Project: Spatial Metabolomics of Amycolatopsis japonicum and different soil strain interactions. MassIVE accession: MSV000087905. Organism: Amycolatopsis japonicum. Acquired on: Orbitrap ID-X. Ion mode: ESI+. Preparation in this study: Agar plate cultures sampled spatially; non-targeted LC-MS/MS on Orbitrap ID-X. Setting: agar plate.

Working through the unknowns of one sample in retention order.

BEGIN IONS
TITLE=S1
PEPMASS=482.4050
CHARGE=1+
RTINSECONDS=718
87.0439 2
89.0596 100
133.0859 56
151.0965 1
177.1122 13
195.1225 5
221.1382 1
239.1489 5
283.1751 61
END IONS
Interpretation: Ion C25H56NO7+, likely [M+NH4]+ of C25H52O7; structure open. Class: Organooxygen compounds. Confidence 0.89.
Chance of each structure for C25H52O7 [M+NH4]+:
- 0.27 CCCCCCCCCCCCCOCCOCCOCCOCCOCCOCCO
- 0.08 CCCCCCCCCCCC(C)OCCOCCOCCOCCOCCOCCO (in silico)
- 0.65 none of these
Annotated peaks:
- 283.1751 C12H27O7+
- 239.1489 C10H23O6+
- 195.1225 C8H19O5+

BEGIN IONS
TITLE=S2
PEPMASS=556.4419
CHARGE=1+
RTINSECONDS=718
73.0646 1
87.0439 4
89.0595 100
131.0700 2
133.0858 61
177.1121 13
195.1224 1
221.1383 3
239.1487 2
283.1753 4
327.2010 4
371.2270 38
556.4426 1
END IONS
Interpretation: Likely Octaethylene glycol monododecyl ether, CCCCCCCCCCCCOCCOCCOCCOCCOCCOCCOCCOCCO or a close isomer (C28H58O9, [M+NH4]+). Class: Organooxygen compounds. Confidence 0.71.
Chance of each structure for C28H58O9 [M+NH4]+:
- 0.71 Octaethylene glycol monododecyl ether, CCCCCCCCCCCCOCCOCCOCCOCCOCCOCCOCCOCCO
- 0.29 none of these
Annotated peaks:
- 556.4426 precursor
- 371.2270 C16H35O9+
- 327.2010 C14H31O8+
- 177.1121 C8H17O4+
- 133.0858 C6H13O3+
- 89.0595 C4H9O2+
- 87.0439 C4H7O2+

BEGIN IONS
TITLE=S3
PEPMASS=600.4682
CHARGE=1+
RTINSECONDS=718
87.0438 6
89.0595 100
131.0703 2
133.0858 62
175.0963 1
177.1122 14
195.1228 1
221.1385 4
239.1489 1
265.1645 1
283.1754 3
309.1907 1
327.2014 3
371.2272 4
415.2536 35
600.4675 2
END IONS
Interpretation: Likely Polidocanol, CCCCCCCCCCCCOCCOCCOCCOCCOCCOCCOCCOCCOCCO or a close isomer (C30H62O10, [M+NH4]+). Class: Organooxygen compounds. Confidence 0.86.
Chance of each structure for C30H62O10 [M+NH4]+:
- 0.86 Polidocanol, CCCCCCCCCCCCOCCOCCOCCOCCOCCOCCOCCOCCOCCO
- 0.14 none of these
Annotated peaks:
- 600.4675 precursor
- 415.2536 C18H39O10+
- 177.1122 C8H17O4+
- 133.0858 C6H13O3+
- 89.0595 C4H9O2+
- 87.0438 C4H7O2+

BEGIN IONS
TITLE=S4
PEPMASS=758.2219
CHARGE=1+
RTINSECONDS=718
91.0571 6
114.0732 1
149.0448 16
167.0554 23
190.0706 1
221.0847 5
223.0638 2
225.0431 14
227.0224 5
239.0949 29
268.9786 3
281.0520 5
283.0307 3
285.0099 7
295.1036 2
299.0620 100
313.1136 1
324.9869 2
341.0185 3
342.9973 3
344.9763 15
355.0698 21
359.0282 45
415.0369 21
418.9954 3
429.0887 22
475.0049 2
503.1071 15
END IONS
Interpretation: Reads as siloxane background ion. Confidence 0.95.

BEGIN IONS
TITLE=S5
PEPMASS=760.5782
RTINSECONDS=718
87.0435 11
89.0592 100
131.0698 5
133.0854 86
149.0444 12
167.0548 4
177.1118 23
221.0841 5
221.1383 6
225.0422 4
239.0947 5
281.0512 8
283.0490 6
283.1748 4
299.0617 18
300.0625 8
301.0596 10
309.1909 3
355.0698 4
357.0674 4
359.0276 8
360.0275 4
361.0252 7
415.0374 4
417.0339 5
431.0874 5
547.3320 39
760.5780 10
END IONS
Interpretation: Ion formula probably C38H82NO13+. Confidence 0.59.
Annotated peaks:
- 760.5780 precursor
- 547.3320 C24H51O13+
- 283.1748 C12H27O7+
- 221.1383 C10H21O5+
- 177.1118 C8H17O4+
- 167.0548 C5H11O6+
- 149.0444 C5H9O5+
- 133.0854 C6H13O3+
- 131.0698 C6H11O3+
- 89.0592 C4H9O2+
- 87.0435 C4H7O2+

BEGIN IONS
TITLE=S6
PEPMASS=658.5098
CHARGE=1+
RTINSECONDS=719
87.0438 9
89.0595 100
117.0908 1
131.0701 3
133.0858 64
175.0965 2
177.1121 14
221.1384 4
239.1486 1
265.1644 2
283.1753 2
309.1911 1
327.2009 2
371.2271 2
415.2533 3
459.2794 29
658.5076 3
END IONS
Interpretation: Ion C33H72NO11+, likely [M+NH4]+ of C33H68O11; structure open. Class: Organooxygen compounds. Confidence 0.78.
Chance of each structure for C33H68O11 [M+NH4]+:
- 0.23 C13-Alcohol-10-ethoxylate, CCCCCCCCCCCCCOCCOCCOCCOCCOCCOCCOCCOCCOCCOCCO
- 0.20 CCCCCCCCCCCC(C)OCCOCCOCCOCCOCCOCCOCCOCCOCCOCCO
- 0.05 CC(C)CCCCCCCCCCOCCOCCOCCOCCOCCOCCOCCOCCOCCOCCO
- 0.52 none of these
Annotated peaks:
- 658.5076 precursor
- 459.2794 C20H43O11+
- 221.1384 C10H21O5+
- 177.1121 C8H17O4+
- 133.0858 C6H13O3+
- 89.0595 C4H9O2+
- 87.0438 C4H7O2+

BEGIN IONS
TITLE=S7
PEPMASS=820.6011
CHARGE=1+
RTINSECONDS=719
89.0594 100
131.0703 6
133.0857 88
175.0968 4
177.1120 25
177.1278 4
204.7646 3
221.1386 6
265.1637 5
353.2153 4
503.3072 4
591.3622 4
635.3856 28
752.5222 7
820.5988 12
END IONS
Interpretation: By mass alone: 133.0857 C6H13O3+, 131.0703 C6H11O3+, 89.0594 C4H9O2+. Commonly read as 133.0857 (polyethylene glycol unit), 89.0594 (polyethylene glycol unit), though other structures fit.

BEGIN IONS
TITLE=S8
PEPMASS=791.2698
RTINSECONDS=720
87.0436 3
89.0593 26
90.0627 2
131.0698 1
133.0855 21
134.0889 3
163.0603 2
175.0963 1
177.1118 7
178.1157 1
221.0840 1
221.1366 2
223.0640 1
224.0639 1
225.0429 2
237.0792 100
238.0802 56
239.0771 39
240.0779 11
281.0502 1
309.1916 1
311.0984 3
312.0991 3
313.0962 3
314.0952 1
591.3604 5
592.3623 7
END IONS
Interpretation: By mass alone: 133.0855 C6H13O3+, 89.0593 C4H9O2+. Commonly read as 133.0855 (polyethylene glycol unit), 89.0593 (polyethylene glycol unit), though other structures fit.

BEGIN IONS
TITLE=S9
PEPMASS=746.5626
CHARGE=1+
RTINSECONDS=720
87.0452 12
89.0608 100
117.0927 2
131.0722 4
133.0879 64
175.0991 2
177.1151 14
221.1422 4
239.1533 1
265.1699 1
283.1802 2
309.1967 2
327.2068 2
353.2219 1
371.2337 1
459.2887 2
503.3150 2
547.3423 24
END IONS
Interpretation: Ion formula probably C37H80NO13+.

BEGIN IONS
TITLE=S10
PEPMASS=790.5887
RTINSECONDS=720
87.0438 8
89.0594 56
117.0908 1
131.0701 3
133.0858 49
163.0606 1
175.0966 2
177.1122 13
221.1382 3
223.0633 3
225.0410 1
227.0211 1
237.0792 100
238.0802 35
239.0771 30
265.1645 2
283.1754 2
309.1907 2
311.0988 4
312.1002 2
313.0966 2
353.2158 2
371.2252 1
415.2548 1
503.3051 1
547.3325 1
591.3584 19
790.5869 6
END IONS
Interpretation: Ion formula probably C39H84NO14+. The call may need more than this one scan.

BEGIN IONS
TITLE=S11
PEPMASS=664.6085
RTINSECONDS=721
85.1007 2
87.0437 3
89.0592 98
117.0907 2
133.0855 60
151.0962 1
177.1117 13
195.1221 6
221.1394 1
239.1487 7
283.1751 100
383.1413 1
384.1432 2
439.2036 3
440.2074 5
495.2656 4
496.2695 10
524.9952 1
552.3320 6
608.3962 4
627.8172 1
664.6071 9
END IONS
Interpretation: Ion formula probably C38H82NO7+. Confidence 0.63.
Chance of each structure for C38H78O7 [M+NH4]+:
- 0.13 CCCCCCCCCCCCCOCCOCCOCCOCCOCCOCCOCCCCCCCCCCCCC
- 0.06 CCCCCCCCCCCCCCCCCCCCCCCCCCOCCOCCOCCOCCOCCOCCO (in silico)
- 0.81 none of these
Annotated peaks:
- 664.6071 precursor
- 283.1751 C12H27O7+
- 239.1487 C10H23O6+
- 195.1221 C8H19O5+

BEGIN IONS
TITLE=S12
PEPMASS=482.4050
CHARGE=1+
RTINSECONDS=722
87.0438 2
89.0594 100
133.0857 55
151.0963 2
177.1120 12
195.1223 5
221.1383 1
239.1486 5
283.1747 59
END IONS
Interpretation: Ion C25H56NO7+, likely [M+NH4]+ of C25H52O7; structure open. Class: Organooxygen compounds. Confidence 0.89.
Chance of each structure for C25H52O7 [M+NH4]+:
- 0.27 CCCCCCCCCCCCCOCCOCCOCCOCCOCCOCCO
- 0.08 CCCCCCCCCCCC(C)OCCOCCOCCOCCOCCOCCO (in silico)
- 0.65 none of these
Annotated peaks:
- 283.1747 C12H27O7+
- 239.1486 C10H23O6+
- 195.1223 C8H19O5+

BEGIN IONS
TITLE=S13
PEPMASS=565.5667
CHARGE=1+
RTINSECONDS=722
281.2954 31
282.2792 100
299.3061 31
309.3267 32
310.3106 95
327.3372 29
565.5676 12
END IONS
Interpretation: [M+H]+ of C36H72N2O2; a weak lead is N-[2-(hexadecanoylamino)ethyl]octadecanamide, CCCCCCCCCCCCCCCCCC(=O)NCCNC(=O)CCCCCCCCCCCCCCC or something close to it. Class: Fatty Acyls. Confidence 0.65.
Chance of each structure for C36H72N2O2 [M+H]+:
- 0.65 N-[2-(hexadecanoylamino)ethyl]octadecanamide, CCCCCCCCCCCCCCCCCC(=O)NCCNC(=O)CCCCCCCCCCCCCCC
- 0.35 none of these
Annotated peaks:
- 565.5676 precursor
- 327.3372 C20H43N2O+
- 310.3106 C20H40NO+
- 309.3267 C20H41N2+
- 299.3061 C18H39N2O+
- 282.2792 C18H36NO+
- 281.2954 C18H37N2+

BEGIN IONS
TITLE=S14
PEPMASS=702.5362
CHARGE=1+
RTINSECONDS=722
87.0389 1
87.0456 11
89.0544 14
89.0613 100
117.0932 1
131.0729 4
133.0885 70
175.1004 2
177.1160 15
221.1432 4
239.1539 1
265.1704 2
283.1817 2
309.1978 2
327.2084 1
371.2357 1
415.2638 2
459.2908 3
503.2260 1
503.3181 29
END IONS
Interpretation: Ion formula probably C35H76NO12+. Some main peaks are unassigned, so the spectrum may be mixed.

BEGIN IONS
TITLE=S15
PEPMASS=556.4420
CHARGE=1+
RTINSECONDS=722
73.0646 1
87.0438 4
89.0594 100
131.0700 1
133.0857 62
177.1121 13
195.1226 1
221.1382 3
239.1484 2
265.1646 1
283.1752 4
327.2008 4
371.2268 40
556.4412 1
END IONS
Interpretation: Likely Octaethylene glycol monododecyl ether, CCCCCCCCCCCCOCCOCCOCCOCCOCCOCCOCCOCCO or a close isomer (C28H58O9, [M+NH4]+). Class: Organooxygen compounds. Confidence 0.71.
Chance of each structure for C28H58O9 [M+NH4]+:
- 0.71 Octaethylene glycol monododecyl ether, CCCCCCCCCCCCOCCOCCOCCOCCOCCOCCOCCOCCO
- 0.29 none of these
Annotated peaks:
- 556.4412 precursor
- 371.2268 C16H35O9+
- 327.2008 C14H31O8+
- 283.1752 C12H27O7+
- 177.1121 C8H17O4+
- 133.0857 C6H13O3+
- 89.0594 C4H9O2+
- 87.0438 C4H7O2+

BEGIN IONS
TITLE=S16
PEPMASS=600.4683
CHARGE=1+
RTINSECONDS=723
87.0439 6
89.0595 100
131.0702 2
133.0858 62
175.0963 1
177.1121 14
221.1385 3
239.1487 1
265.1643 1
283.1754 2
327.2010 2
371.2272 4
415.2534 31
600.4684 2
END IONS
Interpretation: Likely Polidocanol, CCCCCCCCCCCCOCCOCCOCCOCCOCCOCCOCCOCCOCCO or a close isomer (C30H62O10, [M+NH4]+). Class: Organooxygen compounds. Confidence 0.86.
Chance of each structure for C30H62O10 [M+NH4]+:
- 0.86 Polidocanol, CCCCCCCCCCCCOCCOCCOCCOCCOCCOCCOCCOCCOCCO
- 0.14 none of these
Annotated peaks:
- 600.4684 precursor
- 415.2534 C18H39O10+
- 177.1121 C8H17O4+
- 133.0858 C6H13O3+
- 89.0595 C4H9O2+
- 87.0439 C4H7O2+

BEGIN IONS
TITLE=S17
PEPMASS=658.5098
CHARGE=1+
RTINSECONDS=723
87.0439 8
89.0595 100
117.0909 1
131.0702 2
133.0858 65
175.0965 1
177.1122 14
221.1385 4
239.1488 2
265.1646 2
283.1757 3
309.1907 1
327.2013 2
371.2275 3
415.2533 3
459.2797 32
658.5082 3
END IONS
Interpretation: Ion C33H72NO11+, likely [M+NH4]+ of C33H68O11; structure open. Class: Organooxygen compounds. Confidence 0.78.
Chance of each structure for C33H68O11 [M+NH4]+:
- 0.23 C13-Alcohol-10-ethoxylate, CCCCCCCCCCCCCOCCOCCOCCOCCOCCOCCOCCOCCOCCOCCO
- 0.20 CCCCCCCCCCCC(C)OCCOCCOCCOCCOCCOCCOCCOCCOCCOCCO
- 0.05 CC(C)CCCCCCCCCCOCCOCCOCCOCCOCCOCCOCCOCCOCCOCCO
- 0.52 none of these
Annotated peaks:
- 658.5082 precursor
- 459.2797 C20H43O11+
- 177.1122 C8H17O4+
- 133.0858 C6H13O3+
- 89.0595 C4H9O2+
- 87.0439 C4H7O2+

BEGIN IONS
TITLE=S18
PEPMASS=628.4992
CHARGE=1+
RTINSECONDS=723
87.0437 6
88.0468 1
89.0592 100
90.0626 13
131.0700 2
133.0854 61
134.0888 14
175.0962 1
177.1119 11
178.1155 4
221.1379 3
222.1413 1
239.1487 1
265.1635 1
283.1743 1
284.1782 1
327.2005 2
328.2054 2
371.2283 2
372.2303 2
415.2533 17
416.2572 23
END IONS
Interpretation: Ion C32H70NO10+, likely [M+NH4]+ of C32H66O10; structure open. Class: Organooxygen compounds. Confidence 0.80.
Chance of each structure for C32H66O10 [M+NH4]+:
- 0.22 CCCCCCCCCCCCCCOCCOCCOCCOCCOCCOCCOCCOCCOCCO
- 0.04 CCCCCCCCCCCCC(C)OCCOCCOCCOCCOCCOCCOCCOCCOCCO (in silico)
- 0.74 none of these
Annotated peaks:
- 415.2533 C18H39O10+
- 177.1119 C8H17O4+
- 133.0854 C6H13O3+
- 89.0592 C4H9O2+
- 87.0437 C4H7O2+

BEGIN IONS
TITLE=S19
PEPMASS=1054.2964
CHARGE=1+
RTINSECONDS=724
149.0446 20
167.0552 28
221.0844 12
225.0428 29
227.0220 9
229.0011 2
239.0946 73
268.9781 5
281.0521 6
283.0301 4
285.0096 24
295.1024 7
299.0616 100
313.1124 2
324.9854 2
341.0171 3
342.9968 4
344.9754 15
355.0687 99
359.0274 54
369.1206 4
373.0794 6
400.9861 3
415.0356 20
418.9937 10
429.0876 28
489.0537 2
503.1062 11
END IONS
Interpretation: Reads as siloxane background ion. Confidence 0.95.
